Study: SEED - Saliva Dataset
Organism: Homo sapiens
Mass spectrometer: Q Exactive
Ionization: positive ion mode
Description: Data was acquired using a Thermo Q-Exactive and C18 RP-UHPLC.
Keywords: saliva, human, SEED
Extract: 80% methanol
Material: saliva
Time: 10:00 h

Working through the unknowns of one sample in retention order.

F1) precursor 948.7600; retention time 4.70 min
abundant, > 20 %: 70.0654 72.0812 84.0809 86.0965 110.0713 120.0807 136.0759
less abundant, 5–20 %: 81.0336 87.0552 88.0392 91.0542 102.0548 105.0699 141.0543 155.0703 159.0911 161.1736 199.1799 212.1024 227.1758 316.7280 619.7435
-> Low-mass fragments fit 155.0703 C8H11O3+, 141.0543 C7H9O3+, 136.0759 C8H10NO+, 120.0807 C8H10N+, 110.0713 C5H8N3+, 105.0699 C8H9+, 102.0548 C4H8NO2+, 91.0542 C7H7+, 88.0392 C3H6NO2+, 87.0552 C3H7N2O+, 86.0965 C5H12N+, 84.0809 C5H10N+, 81.0336 C5H5O+, 72.0812 C4H10N+, 70.0654 C4H8N+.

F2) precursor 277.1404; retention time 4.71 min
abundant, > 20 %: 277.1406 [C14H22NaO4+ precursor]
less abundant, 5–20 %: 97.1013 [C7H13+] 109.1015 [C8H13+] 135.1165 [C10H15+]
low abundance, ≤ 5 %: 67.0545 [C5H7+] 81.0699 [C6H9+] 83.0856 [C6H11+] 89.0597 93.0699 [C7H9+] 95.0852 [C7H11+] 105.0699 [C8H9+] 107.0855 [C8H11+] 121.1016 [C9H13+] 159.1168 [C12H15+] 209.8627
-> Likely formula C14H22O4 ([M+Na]+, ion C14H22NaO4+). This scan alone may not settle the call. Confidence 0.74.

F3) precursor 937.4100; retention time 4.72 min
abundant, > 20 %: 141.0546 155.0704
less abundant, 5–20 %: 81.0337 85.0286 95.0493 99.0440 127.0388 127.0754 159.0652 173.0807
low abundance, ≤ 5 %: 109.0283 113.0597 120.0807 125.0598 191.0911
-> Low-mass fragments fit 159.0652 C7H11O4+, 155.0704 C8H11O3+, 141.0546 C7H9O3+, 127.0754 C7H11O2+, 127.0388 C6H7O3+, 99.0440 C5H7O2+, 95.0493 C6H7O+, 85.0286 C4H5O2+, 81.0337 C5H5O+.

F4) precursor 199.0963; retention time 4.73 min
abundant, > 20 %: 59.0496 [C3H7O+] 109.0284 [C6H5O2+ (C4H10O2 lost)] 128.9509 141.0547 [C7H9O3+ (C3H6O lost)] 146.9615 199.0966 [C10H15O4+ precursor]
less abundant, 5–20 %: 74.0967 81.0336 [C5H5O+] 95.0491 [C6H7O+] 97.0646 [C6H9O+] 106.9919 113.0596 [C6H9O2+ (C4H6O2 lost)] 125.0027 125.0598 [C7H9O2+ (C3H6O2 lost)] 135.9453 140.0472 [C7H8O3+•] 153.9552 158.0032 158.9614
low abundance, ≤ 5 %: 55.9348 88.9684 129.9792
-> Likely formula C10H14O4 ([M+H]+, ion C10H15O4+). This scan alone may not settle the call. Confidence 0.74.

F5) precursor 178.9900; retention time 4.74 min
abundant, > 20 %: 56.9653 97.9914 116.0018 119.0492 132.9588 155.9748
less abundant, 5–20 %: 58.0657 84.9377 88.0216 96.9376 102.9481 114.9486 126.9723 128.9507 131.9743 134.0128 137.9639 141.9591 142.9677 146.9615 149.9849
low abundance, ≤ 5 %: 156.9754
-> Reads as inorganic or metal-containing ion. Confidence 0.80.

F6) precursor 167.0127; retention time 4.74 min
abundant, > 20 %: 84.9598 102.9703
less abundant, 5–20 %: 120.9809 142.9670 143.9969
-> Probably not a sample metabolite as such: calcium adduct ion, CaC5H7N2O2+. Confidence 0.86.

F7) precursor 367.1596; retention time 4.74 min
abundant, > 20 %: 85.0285 [C4H5O2+] 95.0492 [C6H7O+] 99.0441 [C5H7O2+] 109.0285 [C6H5O2+] 141.0546 [C7H9O3+] 155.0704 [C8H11O3+]
less abundant, 5–20 %: 59.0496 [C3H7O+] 71.0495 [C4H7O+] 75.0444 [C3H7O2+] 81.0337 [C5H5O+] 97.0283 [C5H5O2+] 111.0442 [C6H7O2+] 113.0597 [C6H9O2+] 125.0596 [C7H9O2+] 127.0388 [C6H7O3+] 127.0752 [C7H11O2+] 159.0659 [C7H11O4+]
low abundance, ≤ 5 %: 173.0813 [C8H13O4+]
-> Tentative composition C15H27O10+. Confidence 0.88.

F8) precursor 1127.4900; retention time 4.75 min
abundant, > 20 %: 141.0545 [C7H9O3+] 155.0704 [C8H11O3+]
less abundant, 5–20 %: 81.0335 [C5H5O+] 95.0491 [C6H7O+] 99.0440 [C5H7O2+] 109.0283 [C6H5O2+] 111.0441 [C6H7O2+] 125.0597 [C7H9O2+] 159.0655 [C7H11O4+] 173.0809 [C8H13O4+] 191.0925 [C8H15O5+]
-> [M+H]+ of C54H78O25; a weak lead is Demethyl chromomycin A4, COC(C(=O)C(O)C(C)O)C1Cc2cc3cc(OC4CC(OC5CC(O)C(OC)C(C)O5)C(OC(C)=O)C(C)O4)c(C)c(O)c3c(O)c2C(=O)C1OC1CC(OC2CC(OC3CC(C)(O)C(O)C(C)O3)C(O)C(C)O2)C(O)CO1 or something close to it. Confidence 0.51.

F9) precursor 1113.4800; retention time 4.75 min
abundant, > 20 %: 141.0545 [C7H9O3+] 155.0703 [C8H11O3+]
less abundant, 5–20 %: 81.0336 [C5H5O+] 85.0286 [C4H5O2+] 86.0966 95.0492 [C6H7O+] 99.0441 [C5H7O2+] 109.0282 [C6H5O2+] 111.0441 [C6H7O2+] 125.0598 [C7H9O2+] 156.0737 159.0653 [C7H11O4+] 173.0810 [C8H13O4+] 191.0920 [C8H15O5+]
-> Tentative composition C46H81O30+. This ion alone may not settle the call. Confidence 0.88.

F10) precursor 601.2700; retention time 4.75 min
abundant, > 20 %: 59.0496 [C3H7O+] 89.0599 [C4H9O2+] 99.0440 [C5H7O2+] 141.0545 [C7H9O3+] 155.0703 [C8H11O3+]
less abundant, 5–20 %: 71.0499 [C4H7O+] 81.0337 [C5H5O+] 82.9145 87.0441 [C4H7O2+] 95.0493 [C6H7O+] 97.0283 [C5H5O2+] 109.0284 [C6H5O2+] 111.0443 [C6H7O2+] 113.0602 [C6H9O2+] 119.0705 [C5H11O3+] 125.0597 [C7H9O2+] 127.0754 [C7H11O2+] 173.0807 [C8H13O4+] 199.0960 [C10H15O4+] 392.8837 422.7220 440.7314
-> Tentative composition C25H45O16+. Confidence 0.64.

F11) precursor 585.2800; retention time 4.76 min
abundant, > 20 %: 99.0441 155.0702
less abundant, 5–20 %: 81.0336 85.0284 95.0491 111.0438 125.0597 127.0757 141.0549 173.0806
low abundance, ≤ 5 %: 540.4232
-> Low-mass fragments fit 155.0702 C8H11O3+, 141.0549 C7H9O3+, 127.0757 C7H11O2+, 125.0597 C7H9O2+, 111.0438 C6H7O2+, 99.0441 C5H7O2+, 95.0491 C6H7O+, 85.0284 C4H5O2+, 81.0336 C5H5O+. Candidate ion formulas, none certain: C31H41N2O9+ 0.22.

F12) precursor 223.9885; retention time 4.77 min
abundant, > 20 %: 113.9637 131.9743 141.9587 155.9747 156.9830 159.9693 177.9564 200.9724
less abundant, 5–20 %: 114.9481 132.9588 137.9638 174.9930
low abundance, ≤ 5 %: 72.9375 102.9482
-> Reads as inorganic or metal-containing ion. Confidence 0.80.

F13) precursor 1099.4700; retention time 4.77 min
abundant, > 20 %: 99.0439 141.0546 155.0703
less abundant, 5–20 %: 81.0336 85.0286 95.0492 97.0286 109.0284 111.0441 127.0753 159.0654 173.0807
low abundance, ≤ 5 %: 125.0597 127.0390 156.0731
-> Low-mass fragments fit 159.0654 C7H11O4+, 155.0703 C8H11O3+, 141.0546 C7H9O3+, 127.0753 C7H11O2+, 111.0441 C6H7O2+, 109.0284 C6H5O2+, 99.0439 C5H7O2+, 97.0286 C5H5O2+, 95.0492 C6H7O+, 85.0286 C4H5O2+, 81.0336 C5H5O+.

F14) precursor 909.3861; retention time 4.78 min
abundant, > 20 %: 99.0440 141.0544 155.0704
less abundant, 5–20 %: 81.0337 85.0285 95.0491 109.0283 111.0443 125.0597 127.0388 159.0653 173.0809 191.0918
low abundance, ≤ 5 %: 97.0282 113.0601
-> Low-mass fragments fit 173.0809 C8H13O4+, 159.0653 C7H11O4+, 155.0704 C8H11O3+, 141.0544 C7H9O3+, 127.0388 C6H7O3+, 125.0597 C7H9O2+, 111.0443 C6H7O2+, 109.0283 C6H5O2+, 99.0440 C5H7O2+, 95.0491 C6H7O+, 85.0285 C4H5O2+, 81.0337 C5H5O+.

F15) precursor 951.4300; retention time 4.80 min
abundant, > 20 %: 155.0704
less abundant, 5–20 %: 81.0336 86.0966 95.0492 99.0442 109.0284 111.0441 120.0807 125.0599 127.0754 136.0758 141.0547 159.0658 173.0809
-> Low-mass fragments fit 173.0809 C8H13O4+, 155.0704 C8H11O3+, 141.0547 C7H9O3+, 136.0758 C8H10NO+, 127.0754 C7H11O2+, 125.0599 C7H9O2+, 120.0807 C8H10N+, 111.0441 C6H7O2+, 109.0284 C6H5O2+, 99.0442 C5H7O2+, 95.0492 C6H7O+, 86.0966 C5H12N+, 81.0336 C5H5O+.

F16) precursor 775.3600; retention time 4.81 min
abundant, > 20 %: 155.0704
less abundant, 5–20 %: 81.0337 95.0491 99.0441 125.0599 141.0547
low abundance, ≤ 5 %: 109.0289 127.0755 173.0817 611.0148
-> Low-mass fragments fit 155.0704 C8H11O3+, 141.0547 C7H9O3+, 125.0599 C7H9O2+, 99.0441 C5H7O2+, 95.0491 C6H7O+, 81.0337 C5H5O+.

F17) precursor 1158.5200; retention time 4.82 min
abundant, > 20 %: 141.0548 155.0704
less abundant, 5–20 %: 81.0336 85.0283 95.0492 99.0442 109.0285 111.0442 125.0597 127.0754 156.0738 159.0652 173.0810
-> Low-mass fragments fit 173.0810 C8H13O4+, 159.0652 C7H11O4+, 155.0704 C8H11O3+, 141.0548 C7H9O3+, 127.0754 C7H11O2+, 125.0597 C7H9O2+, 111.0442 C6H7O2+, 109.0285 C6H5O2+, 99.0442 C5H7O2+, 95.0492 C6H7O+, 85.0283 C4H5O2+, 81.0336 C5H5O+.

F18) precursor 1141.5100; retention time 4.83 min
abundant, > 20 %: 155.0704 [C8H11O3+]
less abundant, 5–20 %: 81.0338 [C5H5O+] 85.0285 [C4H5O2+] 95.0492 [C6H7O+] 99.0441 [C5H7O2+] 109.0285 [C6H5O2+] 111.0442 [C6H7O2+] 125.0598 [C7H9O2+] 127.0753 [C7H11O2+] 141.0545 [C7H9O3+] 159.0653 [C7H11O4+] 173.0816 [C8H13O4+]
-> Tentative composition C48H85O30+. This ion alone may not settle the call. Confidence 0.78.

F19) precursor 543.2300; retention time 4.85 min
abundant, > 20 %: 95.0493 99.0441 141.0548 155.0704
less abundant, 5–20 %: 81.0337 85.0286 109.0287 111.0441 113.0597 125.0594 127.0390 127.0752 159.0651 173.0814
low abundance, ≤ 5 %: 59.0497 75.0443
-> Low-mass fragments fit 159.0651 C7H11O4+, 155.0704 C8H11O3+, 141.0548 C7H9O3+, 127.0752 C7H11O2+, 127.0390 C6H7O3+, 125.0594 C7H9O2+, 113.0597 C6H9O2+, 111.0441 C6H7O2+, 109.0287 C6H5O2+, 99.0441 C5H7O2+, 95.0493 C6H7O+, 85.0286 C4H5O2+, 81.0337 C5H5O+. Candidate ion formulas, none certain: C23H35N4O11+ 0.12.

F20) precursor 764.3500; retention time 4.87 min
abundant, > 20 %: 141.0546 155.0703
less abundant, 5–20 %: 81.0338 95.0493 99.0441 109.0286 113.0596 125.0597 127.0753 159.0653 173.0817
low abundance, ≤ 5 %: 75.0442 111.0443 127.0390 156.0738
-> Low-mass fragments fit 159.0653 C7H11O4+, 155.0703 C8H11O3+, 141.0546 C7H9O3+, 127.0753 C7H11O2+, 125.0597 C7H9O2+, 113.0596 C6H9O2+, 109.0286 C6H5O2+, 99.0441 C5H7O2+, 95.0493 C6H7O+, 81.0338 C5H5O+.

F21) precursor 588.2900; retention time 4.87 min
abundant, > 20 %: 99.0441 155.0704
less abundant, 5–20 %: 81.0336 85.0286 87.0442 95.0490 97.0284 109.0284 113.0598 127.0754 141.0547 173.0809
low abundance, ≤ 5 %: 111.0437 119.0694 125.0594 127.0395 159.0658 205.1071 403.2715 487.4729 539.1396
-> Low-mass fragments fit 173.0809 C8H13O4+, 155.0704 C8H11O3+, 141.0547 C7H9O3+, 127.0754 C7H11O2+, 113.0598 C6H9O2+, 109.0284 C6H5O2+, 99.0441 C5H7O2+, 97.0284 C5H5O2+, 95.0490 C6H7O+, 87.0442 C4H7O2+, 85.0286 C4H5O2+, 81.0336 C5H5O+.

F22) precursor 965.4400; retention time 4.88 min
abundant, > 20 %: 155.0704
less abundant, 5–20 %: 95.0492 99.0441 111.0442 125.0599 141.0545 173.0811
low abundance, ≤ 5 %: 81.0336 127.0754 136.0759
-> Low-mass fragments fit 173.0811 C8H13O4+, 155.0704 C8H11O3+, 141.0545 C7H9O3+, 125.0599 C7H9O2+, 111.0442 C6H7O2+, 99.0441 C5H7O2+, 95.0492 C6H7O+.
